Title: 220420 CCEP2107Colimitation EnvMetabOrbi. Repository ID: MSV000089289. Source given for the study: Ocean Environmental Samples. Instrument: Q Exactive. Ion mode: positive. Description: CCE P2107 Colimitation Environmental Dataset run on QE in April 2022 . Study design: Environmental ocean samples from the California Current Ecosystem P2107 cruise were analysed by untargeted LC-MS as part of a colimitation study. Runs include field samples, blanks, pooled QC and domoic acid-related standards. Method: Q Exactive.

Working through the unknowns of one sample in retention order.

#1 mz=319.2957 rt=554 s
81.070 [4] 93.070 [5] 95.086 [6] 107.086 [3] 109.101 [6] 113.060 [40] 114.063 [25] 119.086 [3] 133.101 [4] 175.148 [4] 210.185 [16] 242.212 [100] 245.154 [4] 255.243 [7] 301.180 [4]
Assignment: Fragments with one fitting formula: 113.060 C6H9O2+, 109.101 C8H13+, 95.086 C7H11+.

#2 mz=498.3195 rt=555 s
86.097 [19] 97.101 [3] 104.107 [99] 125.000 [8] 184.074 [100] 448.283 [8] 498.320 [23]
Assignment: A weak lead: LPC 15:0;O, C23H48NO8P, [M+H]+. Confidence 0.88.
Peaks:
498.320 C23H49NO8P+ precursor
448.283 C22H43NO6P+
184.074 C5H15NO4P+
125.000 C2H6O4P+
104.107 C5H14NO+
86.097 C5H12N+

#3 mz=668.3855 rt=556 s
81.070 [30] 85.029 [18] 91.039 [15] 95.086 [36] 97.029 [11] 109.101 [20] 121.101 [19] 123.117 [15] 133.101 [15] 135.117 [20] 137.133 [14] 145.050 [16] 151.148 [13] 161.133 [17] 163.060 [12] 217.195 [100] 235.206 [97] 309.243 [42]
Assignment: Best ion formula, uncertain: C31H58NO14+.
Peaks:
309.243 C19H33O3+
235.206 C16H27O+
217.195 C16H25+
163.060 C6H11O5+
161.133 C12H17+
151.148 C11H19+
145.050 C6H9O4+
137.133 C10H17+
135.117 C10H15+
133.101 C10H13+
123.117 C9H15+
121.101 C9H13+
109.101 C8H13+
97.029 C5H5O2+
95.086 C7H11+
91.039 C3H7O3+
85.029 C4H5O2+
81.070 C6H9+

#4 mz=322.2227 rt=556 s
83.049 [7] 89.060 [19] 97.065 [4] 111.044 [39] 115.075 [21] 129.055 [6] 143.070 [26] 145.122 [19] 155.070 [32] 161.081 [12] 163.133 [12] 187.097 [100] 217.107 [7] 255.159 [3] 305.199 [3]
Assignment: Composition C15H32NO6+; not identified further. Confidence 1.00.
Peaks:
163.133 C8H19O3+
161.081 C7H13O4+
155.070 C8H11O3+
145.122 C8H17O2+
143.070 C7H11O3+
129.055 C6H9O3+
115.075 C6H11O2+
111.044 C6H7O2+
89.060 C4H9O2+
83.049 C5H7O+

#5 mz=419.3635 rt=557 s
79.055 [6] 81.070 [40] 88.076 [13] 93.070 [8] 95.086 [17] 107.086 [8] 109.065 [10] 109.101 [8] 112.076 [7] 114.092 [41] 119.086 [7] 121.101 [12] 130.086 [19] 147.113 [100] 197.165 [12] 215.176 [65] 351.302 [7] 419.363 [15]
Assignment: Likely formula C26H46N2O2 ([M+H]+, ion C26H47N2O2+). Confidence 0.85.
Peaks:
419.363 C26H47N2O2+ precursor
351.302 C21H39N2O2+
215.176 C11H23N2O2+
197.165 C11H21N2O+
147.113 C6H15N2O2+
130.086 C6H12NO2+
121.101 C9H13+
119.086 C9H11+
114.092 C6H12NO+
112.076 C6H10NO+
109.101 C8H13+
109.065 C7H9O+
107.086 C8H11+
95.086 C7H11+
93.070 C7H9+
88.076 C4H10NO+
81.070 C6H9+
79.055 C6H7+

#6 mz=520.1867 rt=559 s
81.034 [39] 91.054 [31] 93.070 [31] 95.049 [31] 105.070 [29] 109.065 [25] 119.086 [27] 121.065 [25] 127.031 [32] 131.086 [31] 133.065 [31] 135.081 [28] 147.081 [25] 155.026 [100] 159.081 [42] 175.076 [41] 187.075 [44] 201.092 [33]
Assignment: Candidate ion formulas, none certain: C22H36NO9P2+ (score 0.17, explains 100%). Fragments with one fitting formula: 135.081 C9H11O+, 131.086 C10H11+, 121.065 C8H9O+, 119.086 C9H11+, 109.065 C7H9O+, 105.070 C8H9+, 95.049 C6H7O+, 93.070 C7H9+, 91.054 C7H7+, 81.034 C5H5O+. Possible markers: 91.054 (benzyl or tropylium).

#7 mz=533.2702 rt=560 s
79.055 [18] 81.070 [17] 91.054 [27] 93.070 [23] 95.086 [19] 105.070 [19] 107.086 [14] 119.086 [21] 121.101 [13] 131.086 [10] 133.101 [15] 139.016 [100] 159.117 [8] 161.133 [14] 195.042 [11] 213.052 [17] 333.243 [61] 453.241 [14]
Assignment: Candidate ion formulas, none certain: C26H46O7PS+ (score 0.11, explains 100%). Fragments with one fitting formula: 161.133 C12H17+, 159.117 C12H15+, 133.101 C10H13+, 131.086 C10H11+, 121.101 C9H13+, 119.086 C9H11+, 107.086 C8H11+, 105.070 C8H9+, 95.086 C7H11+, 93.070 C7H9+, 91.054 C7H7+, 81.070 C6H9+, 79.055 C6H7+. Possible markers: 91.054 (benzyl or tropylium).

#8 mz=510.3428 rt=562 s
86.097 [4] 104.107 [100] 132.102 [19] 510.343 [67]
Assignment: Likely LDGCC 18:4, CCC=CCC=CCC=CCC=CCCCCC(=O)OCC(O)COC(OCC[N+](C)(C)C)C(=O)[O-] or a close isomer (C28H47NO7, [M+H]+). Likely class: Fatty Acyls. Confidence 0.78.
Peaks:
510.343 C28H48NO7+ precursor
132.102 C6H14NO2+
104.107 C5H14NO+
Ranked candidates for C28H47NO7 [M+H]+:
0.78 LDGCC 18:4, CCC=CCC=CCC=CCC=CCCCCC(=O)OCC(O)COC(OCC[N+](C)(C)C)C(=O)[O-]
0.22 not listed

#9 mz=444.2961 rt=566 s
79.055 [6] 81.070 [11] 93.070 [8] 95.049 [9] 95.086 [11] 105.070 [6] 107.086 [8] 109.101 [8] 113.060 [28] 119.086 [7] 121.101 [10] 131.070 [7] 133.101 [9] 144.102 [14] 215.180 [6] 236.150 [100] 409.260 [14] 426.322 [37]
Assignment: Best ion formula, uncertain: C23H42NO7+. Confidence 0.72.
Peaks:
409.260 C23H37O6+
236.150 C10H22NO5+
215.180 C16H23+
133.101 C10H13+
131.070 C6H11O3+
121.101 C9H13+
119.086 C9H11+
113.060 C6H9O2+
109.101 C8H13+
107.086 C8H11+
105.070 C8H9+
95.086 C7H11+
95.049 C6H7O+
93.070 C7H9+
81.070 C6H9+
79.055 C6H7+

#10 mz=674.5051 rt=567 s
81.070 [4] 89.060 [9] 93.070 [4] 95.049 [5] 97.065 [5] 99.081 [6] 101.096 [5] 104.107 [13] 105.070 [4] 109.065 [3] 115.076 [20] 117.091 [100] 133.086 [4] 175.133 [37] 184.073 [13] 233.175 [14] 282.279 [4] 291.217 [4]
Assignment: Likely PPG (11), CC(O)COC(C)COC(C)COC(C)COC(C)COC(C)COC(C)COC(C)COC(C)COC(C)COC(C)CO or a close isomer (C33H68O12, [M+NH4]+). Likely class: Organooxygen compounds. Confidence 0.81.
Peaks:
282.279 C18H36NO+
233.175 C12H25O4+
184.073 C9H12O4+•
175.133 C9H19O3+
133.086 C6H13O3+
117.091 C6H13O2+
115.076 C6H11O2+
101.096 C6H13O+
99.081 C6H11O+
97.065 C6H9O+
95.049 C6H7O+
93.070 C7H9+
89.060 C4H9O2+
81.070 C6H9+
Ranked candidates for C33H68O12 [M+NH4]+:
0.42 PPG (11), CC(O)COC(C)COC(C)COC(C)COC(C)COC(C)COC(C)COC(C)COC(C)COC(C)COC(C)CO
0.58 not listed

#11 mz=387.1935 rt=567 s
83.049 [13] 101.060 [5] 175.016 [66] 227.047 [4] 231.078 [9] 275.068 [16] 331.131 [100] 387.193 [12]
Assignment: Likely formula C21H26N2O5 ([M+H]+, ion C21H27N2O5+).

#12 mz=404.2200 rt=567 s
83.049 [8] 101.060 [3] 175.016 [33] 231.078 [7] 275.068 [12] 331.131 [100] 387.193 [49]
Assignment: Likely metal adduct ion. Confidence 0.57.

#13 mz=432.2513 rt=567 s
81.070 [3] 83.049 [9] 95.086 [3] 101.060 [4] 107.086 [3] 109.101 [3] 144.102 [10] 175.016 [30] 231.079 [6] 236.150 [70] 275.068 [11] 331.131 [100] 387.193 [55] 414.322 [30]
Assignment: Candidate ion formulas, none certain: C21H39NO6P+ (score 0.24, explains 89%). Precursor loses C2H7N to 387.193. Fragments with one fitting formula: 144.102 C7H14NO2+, 83.049 C5H7O+.

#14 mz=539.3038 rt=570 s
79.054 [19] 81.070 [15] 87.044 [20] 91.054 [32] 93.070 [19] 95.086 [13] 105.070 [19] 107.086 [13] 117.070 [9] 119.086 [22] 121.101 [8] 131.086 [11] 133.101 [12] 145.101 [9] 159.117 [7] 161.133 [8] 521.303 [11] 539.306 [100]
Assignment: Candidate ion formulas, none certain: C29H47O7S+ (score 0.79, explains 95%). The first would be C29H46O7S as [M+H]+. If C29H47O7S+: main product ions: 161.133 C12H17+, 159.117 C12H15+, 145.101 C11H13+, 133.101 C10H13+, 131.086 C10H11+, 121.101 C9H13+, 119.086 C9H11+, 117.070 C9H9+, 107.086 C8H11+, 105.070 C8H9+, 95.086 C7H11+, 93.070 C7H9+, 91.054 C7H7+, 87.044 C4H7O2+, 81.070 C6H9+, 79.054 C6H7+.

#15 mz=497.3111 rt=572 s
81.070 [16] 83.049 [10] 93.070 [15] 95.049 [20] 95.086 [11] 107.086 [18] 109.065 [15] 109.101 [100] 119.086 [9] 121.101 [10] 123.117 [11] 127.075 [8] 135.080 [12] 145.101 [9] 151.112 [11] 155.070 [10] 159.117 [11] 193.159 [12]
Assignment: Likely formula C27H44O8 ([M+H]+, ion C27H45O8+). Confidence 0.85.
Peaks:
193.159 C13H21O+
159.117 C12H15+
155.070 C8H11O3+
151.112 C10H15O+
145.101 C11H13+
135.080 C9H11O+
127.075 C7H11O2+
123.117 C9H15+
121.101 C9H13+
119.086 C9H11+
109.101 C8H13+
109.065 C7H9O+
107.086 C8H11+
95.086 C7H11+
95.049 C6H7O+
93.070 C7H9+
83.049 C5H7O+
81.070 C6H9+

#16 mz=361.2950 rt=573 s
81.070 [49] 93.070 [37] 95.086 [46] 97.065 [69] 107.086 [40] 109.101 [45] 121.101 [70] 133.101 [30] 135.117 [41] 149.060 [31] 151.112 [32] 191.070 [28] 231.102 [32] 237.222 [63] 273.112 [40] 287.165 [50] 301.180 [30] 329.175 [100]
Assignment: Best ion formula, uncertain: C20H41O5+. Confidence 0.75.
Peaks:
151.112 C10H15O+
135.117 C10H15+
133.101 C10H13+
121.101 C9H13+
109.101 C8H13+
107.086 C8H11+
97.065 C6H9O+
95.086 C7H11+
93.070 C7H9+
81.070 C6H9+

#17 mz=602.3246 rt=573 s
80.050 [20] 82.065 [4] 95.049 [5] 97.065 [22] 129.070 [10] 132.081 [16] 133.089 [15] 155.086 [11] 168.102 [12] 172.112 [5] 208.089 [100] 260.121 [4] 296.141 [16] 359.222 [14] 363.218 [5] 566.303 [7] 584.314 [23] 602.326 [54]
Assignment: Candidate ion formulas, none certain: C33H49NO7P+ (score 0.87, explains 100%). The first would be C33H48NO7P as [M+H]+. If C33H49NO7P+: assigned ions: 584.314 C33H47NO6P+, 566.303 C33H45NO5P+, 359.222 C22H31O4+, 296.141 C15H23NO3P+, 172.112 C12H14N+, 168.102 C9H14NO2+, 155.086 C12H11+, 132.081 C9H10N+, 129.070 C10H9+, 97.065 C6H9O+, 95.049 C6H7O+, 82.065 C5H8N+, 80.050 C5H6N+. Precursor loses H2O to 584.314.

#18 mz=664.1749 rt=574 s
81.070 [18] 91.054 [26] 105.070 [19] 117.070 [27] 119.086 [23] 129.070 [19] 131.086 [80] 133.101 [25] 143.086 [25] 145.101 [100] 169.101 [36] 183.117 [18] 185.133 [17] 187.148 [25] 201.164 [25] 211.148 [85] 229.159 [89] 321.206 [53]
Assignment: Fragments with one fitting formula: 169.101 C13H13+, 145.101 C11H13+, 143.086 C11H11+, 133.101 C10H13+, 131.086 C10H11+, 129.070 C10H9+, 119.086 C9H11+, 117.070 C9H9+, 105.070 C8H9+, 91.054 C7H7+, 81.070 C6H9+. Possible markers: 91.054 (benzyl or tropylium).

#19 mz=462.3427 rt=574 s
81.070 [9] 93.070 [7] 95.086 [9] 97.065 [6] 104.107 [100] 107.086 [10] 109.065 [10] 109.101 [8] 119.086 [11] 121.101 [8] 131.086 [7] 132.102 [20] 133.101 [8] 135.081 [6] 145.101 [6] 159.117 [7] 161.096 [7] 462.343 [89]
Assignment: Tentatively LDGCC 14:0, CCCCCCCCCCCCCC(=O)OCC(O)COC(OCC[N+](C)(C)C)C(=O)[O-] or a related isomer (C24H47NO7, [M+H]+). Confidence 0.63.
Peaks:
462.343 C24H48NO7+ precursor
161.096 C11H13O+
159.117 C12H15+
145.101 C11H13+
135.081 C9H11O+
133.101 C10H13+
132.102 C6H14NO2+
131.086 C10H11+
121.101 C9H13+
119.086 C9H11+
109.101 C8H13+
109.065 C7H9O+
107.086 C8H11+
104.107 C5H14NO+
97.065 C6H9O+
95.086 C7H11+
93.070 C7H9+
81.070 C6H9+
Ranked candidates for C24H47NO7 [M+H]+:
0.42 LDGCC 14:0, CCCCCCCCCCCCCC(=O)OCC(O)COC(OCC[N+](C)(C)C)C(=O)[O-]
0.58 not listed

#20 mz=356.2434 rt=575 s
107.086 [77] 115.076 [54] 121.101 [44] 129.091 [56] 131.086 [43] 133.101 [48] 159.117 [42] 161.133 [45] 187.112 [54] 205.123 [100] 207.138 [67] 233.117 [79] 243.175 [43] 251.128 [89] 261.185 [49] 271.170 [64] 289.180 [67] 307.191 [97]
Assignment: Probably not a sample metabolite as such: calcium adduct ion, CaC14H37N4O2Na+. Confidence 0.50.

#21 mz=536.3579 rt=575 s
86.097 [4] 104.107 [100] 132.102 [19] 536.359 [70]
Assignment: Likely LDGCC 20:5, CCC=CCC=CCC=CCC=CCC=CCCCC(=O)OCC(O)COC(OCC[N+](C)(C)C)C(=O)[O-] or a close isomer (C30H49NO7, [M+H]+). This scan alone may not settle the call. Confidence 0.77.
Peaks:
536.359 C30H50NO7+ precursor
132.102 C6H14NO2+
104.107 C5H14NO+
Ranked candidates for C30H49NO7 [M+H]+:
0.23 LDGCC 20:5, CCC=CCC=CCC=CCC=CCC=CCCCC(=O)OCC(O)COC(OCC[N+](C)(C)C)C(=O)[O-]
0.77 not listed

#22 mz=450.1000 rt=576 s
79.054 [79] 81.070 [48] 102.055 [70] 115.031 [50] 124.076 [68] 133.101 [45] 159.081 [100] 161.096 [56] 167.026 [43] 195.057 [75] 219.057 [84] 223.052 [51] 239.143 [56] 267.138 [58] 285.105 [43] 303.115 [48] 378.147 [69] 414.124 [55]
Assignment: Precursor loses HCl to 414.124. Fragments with one fitting formula: 133.101 C10H13+, 124.076 C7H10NO+, 102.055 C4H8NO2+, 81.070 C6H9+, 79.054 C6H7+.

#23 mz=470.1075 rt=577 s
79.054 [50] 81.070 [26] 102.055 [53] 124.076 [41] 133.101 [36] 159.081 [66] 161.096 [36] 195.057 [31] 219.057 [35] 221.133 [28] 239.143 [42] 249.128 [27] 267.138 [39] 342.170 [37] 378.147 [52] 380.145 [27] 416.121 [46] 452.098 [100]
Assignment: Precursor loses H2O to 452.098. Fragments with one fitting formula: 133.101 C10H13+, 124.076 C7H10NO+, 102.055 C4H8NO2+, 81.070 C6H9+, 79.054 C6H7+.

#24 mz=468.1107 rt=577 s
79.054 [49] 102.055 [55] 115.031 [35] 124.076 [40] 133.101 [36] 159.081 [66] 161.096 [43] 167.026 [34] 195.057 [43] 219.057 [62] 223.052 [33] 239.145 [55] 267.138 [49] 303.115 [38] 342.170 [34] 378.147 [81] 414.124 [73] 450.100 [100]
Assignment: Precursor loses H2O to 450.100. Fragments with one fitting formula: 133.101 C10H13+, 124.076 C7H10NO+, 102.055 C4H8NO2+, 79.054 C6H7+.

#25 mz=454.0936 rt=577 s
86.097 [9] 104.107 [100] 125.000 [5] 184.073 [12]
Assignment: Candidate ion formulas, none certain: C18H25KNO8S+ (score 0.20, explains 100%). Fragments with one fitting formula: 104.107 C5H14NO+, 86.097 C5H12N+. Possible markers: 104.107 (choline).
